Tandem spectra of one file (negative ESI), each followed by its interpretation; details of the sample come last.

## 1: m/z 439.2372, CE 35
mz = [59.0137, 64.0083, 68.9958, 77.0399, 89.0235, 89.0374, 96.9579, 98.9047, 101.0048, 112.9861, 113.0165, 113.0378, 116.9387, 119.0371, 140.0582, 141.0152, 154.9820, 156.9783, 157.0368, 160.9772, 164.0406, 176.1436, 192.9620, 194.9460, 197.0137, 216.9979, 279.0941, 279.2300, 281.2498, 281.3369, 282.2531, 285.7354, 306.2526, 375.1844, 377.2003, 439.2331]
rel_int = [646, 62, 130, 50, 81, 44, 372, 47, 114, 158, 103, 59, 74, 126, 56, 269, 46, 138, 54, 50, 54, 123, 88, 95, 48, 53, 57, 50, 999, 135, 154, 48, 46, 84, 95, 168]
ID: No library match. No confident formula. Small ions: 89.0235 C3H5O3-, 59.0137 C2H3O2-. Observed at 3.3 min.

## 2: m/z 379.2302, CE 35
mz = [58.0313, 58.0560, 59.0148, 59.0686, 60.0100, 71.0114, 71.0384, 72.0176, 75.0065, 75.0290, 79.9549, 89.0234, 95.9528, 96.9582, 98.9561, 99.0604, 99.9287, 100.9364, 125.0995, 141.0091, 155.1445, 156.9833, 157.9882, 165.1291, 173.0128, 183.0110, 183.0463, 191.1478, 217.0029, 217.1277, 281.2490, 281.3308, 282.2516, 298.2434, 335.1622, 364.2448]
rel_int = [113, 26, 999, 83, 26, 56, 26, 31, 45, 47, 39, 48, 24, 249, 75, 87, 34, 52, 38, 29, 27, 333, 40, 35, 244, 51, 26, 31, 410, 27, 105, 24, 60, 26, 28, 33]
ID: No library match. No confident formula. Small ions: 59.0148 C2H3O2-, 58.0313 C2H4NO-. Observed at 3.3 min.

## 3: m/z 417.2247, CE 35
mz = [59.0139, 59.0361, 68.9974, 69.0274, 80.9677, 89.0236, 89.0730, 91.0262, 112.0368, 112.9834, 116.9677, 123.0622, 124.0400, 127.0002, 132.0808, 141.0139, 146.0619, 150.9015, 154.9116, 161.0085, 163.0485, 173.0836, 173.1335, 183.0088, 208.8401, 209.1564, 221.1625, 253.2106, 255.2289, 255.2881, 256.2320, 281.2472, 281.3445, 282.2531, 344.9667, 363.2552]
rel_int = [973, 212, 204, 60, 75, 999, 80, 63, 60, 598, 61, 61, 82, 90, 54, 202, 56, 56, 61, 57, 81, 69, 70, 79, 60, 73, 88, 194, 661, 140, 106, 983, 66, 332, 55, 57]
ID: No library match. No confident formula. Small ions: 89.0730 C3H9N2O-, 89.0236 C3H5O3-, 59.0139 C2H3O2-. Observed at 3.3 min.

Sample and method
Instrument: Agilent 6530 QTOF
Preparation in this study: Serum extracted with chloroform/methanol/water; aqueous phase for metabolomics, organic phase for lipidomics; reversed-phase C18, Agilent 6530 QTOF, MS-only mode with pooled QC MS/MS.
This injection: run type: pooled QC; method: lipidomics, negative mode, reversed phase C18, Agilent 6530 QTOF; material: Blood (serum); chromatography: Reversed phase; Agilent ZORBAX Eclipse Plus C18 (50 x 2.1mm,1.8um); sample source: Serum
Study: A multi-omic census reveals obesity-associated microRNA miR-let-7 as novel instigator of adipose mitochondrial dysfunction and of intergenerational metabolic decline.
